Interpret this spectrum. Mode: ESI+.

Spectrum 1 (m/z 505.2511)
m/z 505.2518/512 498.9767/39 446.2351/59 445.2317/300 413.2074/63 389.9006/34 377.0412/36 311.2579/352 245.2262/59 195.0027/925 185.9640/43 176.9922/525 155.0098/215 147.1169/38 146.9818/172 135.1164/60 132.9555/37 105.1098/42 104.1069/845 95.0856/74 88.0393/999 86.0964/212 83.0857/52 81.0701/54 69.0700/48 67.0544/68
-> Losses from the precursor: C2H4O2 to 445.2317. By mass alone: 135.1164 C10H15+, 104.1069 C5H14NO+, 95.0856 C7H11+, 88.0393 C3H6NO2+, 86.0964 C5H12N+, 83.0857 C6H11+, 81.0701 C6H9+, 67.0544 C5H7+. Possible markers: 104.1069 (choline), 86.0964 (leucine or isoleucine immonium). No formula scored well. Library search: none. tR 5.9 min.

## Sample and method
Source: Mus musculus
Mass spectrometer: Q Exactive
Preparation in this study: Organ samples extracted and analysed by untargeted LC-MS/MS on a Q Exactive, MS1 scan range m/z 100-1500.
Sex: female
Study: ABX 3D Mouse Plates 22-28
